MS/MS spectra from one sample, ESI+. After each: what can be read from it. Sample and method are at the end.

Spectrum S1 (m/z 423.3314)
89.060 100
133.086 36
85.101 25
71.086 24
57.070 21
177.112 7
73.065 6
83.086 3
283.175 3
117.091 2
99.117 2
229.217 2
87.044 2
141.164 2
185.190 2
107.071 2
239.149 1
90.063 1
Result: Tentatively CCCCCCCCCCOCCOCCOCCOCCOCCOCCO or a related isomer (C22H46O7, [M+H]+). Class: Organooxygen compounds. (p = 0.60). tR 311 s.
Chance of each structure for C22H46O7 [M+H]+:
  CCCCCCCCCCOCCOCCOCCOCCOCCOCCO, p=60%
  not listed, p=40%
Annotated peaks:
  177.112 C8H17O4+
  89.060 C4H9O2+
  85.101 C6H13+
  73.065 C4H9O+
  71.086 C5H11+
  57.070 C4H9+

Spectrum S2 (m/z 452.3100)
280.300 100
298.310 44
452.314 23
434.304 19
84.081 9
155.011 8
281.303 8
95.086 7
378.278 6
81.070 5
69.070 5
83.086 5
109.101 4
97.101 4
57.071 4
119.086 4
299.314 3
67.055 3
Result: Low-mass fragments fit 95.086 C7H11+, 84.081 C5H10N+, 81.070 C6H9+, 69.070 C5H9+. No confident formula. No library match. tR 317 s.

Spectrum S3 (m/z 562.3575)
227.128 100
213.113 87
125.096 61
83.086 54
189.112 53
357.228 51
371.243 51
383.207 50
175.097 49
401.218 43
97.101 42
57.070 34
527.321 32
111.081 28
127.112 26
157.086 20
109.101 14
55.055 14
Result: Tentative composition C28H52NO10+. tR 315 s.
Annotated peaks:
  527.321 C28H47O9+ (loss of H2O + NH3)
  401.218 C20H33O8+
  371.243 C20H35O6+
  357.228 C19H33O6+
  227.128 C12H19O4+
  213.113 C11H17O4+
  189.112 C9H17O4+
  175.097 C8H15O4+
  157.086 C8H13O3+
  127.112 C8H15O+
  111.081 C7H11O+
  109.101 C8H13+
  97.101 C7H13+
  83.086 C6H11+
  57.070 C4H9+
  55.055 C4H7+

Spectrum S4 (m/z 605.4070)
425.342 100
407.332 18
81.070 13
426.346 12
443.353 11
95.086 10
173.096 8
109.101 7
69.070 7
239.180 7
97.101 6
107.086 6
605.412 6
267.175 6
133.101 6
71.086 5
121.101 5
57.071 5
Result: Tentative composition C35H57O8+. (p = 0.56). tR 315 s.
Annotated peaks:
  605.412 C35H57O8+ precursor
  443.353 C29H47O3+
  425.342 C29H45O2+
  407.332 C29H43O+
  267.175 C19H23O+
  239.180 C18H23+
  173.096 C12H13O+
  109.101 C8H13+
  107.086 C8H11+
  97.101 C7H13+
  95.086 C7H11+
  81.070 C6H9+
  71.086 C5H11+
  69.070 C5H9+
  57.071 C4H9+

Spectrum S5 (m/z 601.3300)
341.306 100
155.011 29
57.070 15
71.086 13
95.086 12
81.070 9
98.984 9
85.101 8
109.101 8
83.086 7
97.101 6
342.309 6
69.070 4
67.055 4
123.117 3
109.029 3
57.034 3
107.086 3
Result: Low-mass fragments fit 109.101 C8H13+, 97.101 C7H13+, 95.086 C7H11+, 85.101 C6H13+, 83.086 C6H11+, 81.070 C6H9+, 71.086 C5H11+, 57.070 C4H9+. No confident formula. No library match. tR 316 s.

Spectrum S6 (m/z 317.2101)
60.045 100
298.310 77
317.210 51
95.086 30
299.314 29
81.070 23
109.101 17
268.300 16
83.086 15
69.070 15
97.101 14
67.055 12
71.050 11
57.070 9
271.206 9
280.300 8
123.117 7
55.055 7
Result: Tentative composition C18H30NaO3+. tR 316 s.

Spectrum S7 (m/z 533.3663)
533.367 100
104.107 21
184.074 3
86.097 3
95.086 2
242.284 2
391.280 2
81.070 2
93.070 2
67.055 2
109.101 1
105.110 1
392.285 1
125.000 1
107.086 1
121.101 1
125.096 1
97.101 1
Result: Low-mass fragments fit 109.101 C8H13+, 107.086 C8H11+, 104.107 C5H14NO+, 95.086 C7H11+, 93.070 C7H9+, 86.097 C5H12N+, 81.070 C6H9+, 67.055 C5H7+. No confident formula. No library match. tR 311 s.

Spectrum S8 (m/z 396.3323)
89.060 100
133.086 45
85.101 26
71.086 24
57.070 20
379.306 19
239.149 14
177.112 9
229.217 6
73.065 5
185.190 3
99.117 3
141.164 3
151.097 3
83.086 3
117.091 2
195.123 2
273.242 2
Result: Tentatively 2-[2-[2-[2-(2-decoxyethoxy)ethoxy]ethoxy]ethoxy]ethanol, CCCCCCCCCCOCCOCCOCCOCCOCCO or a related isomer (C20H42O6, [M+NH4]+). Class: Organooxygen compounds. (p = 0.53). tR 313 s.
Chance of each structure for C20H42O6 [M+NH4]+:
  2-[2-[2-[2-(2-decoxyethoxy)ethoxy]ethoxy]ethoxy]ethanol, CCCCCCCCCCOCCOCCOCCOCCOCCO, p=53%
  CCCCC(C)CCCCOCCOCCOCCOCCOCCO, p=6%
  CCCCCCC(C)CCOCCOCCOCCOCCOCCO, p=5%
  CC(C)CCCCCCCOCCOCCOCCOCCOCCO, p=4%
  CCCCCC(C)CCCOCCOCCOCCOCCOCCO, p=4%
  not listed, p=28%
Annotated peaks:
  379.306 C20H43O6+ (loss of NH3)
  239.149 C10H23O6+
  177.112 C8H17O4+
  89.060 C4H9O2+
  85.101 C6H13+
  73.065 C4H9O+
  71.086 C5H11+
  57.070 C4H9+

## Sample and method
Organism or sample type: Homo sapiens
MS platform: Q Exactive
Sample: clinical group: healthy; method: C18 positive ESI, Q Exactive; extract: ethanol-water (9:1); material: vagina
Title: Amerindians UrbanizationGradient
MassIVE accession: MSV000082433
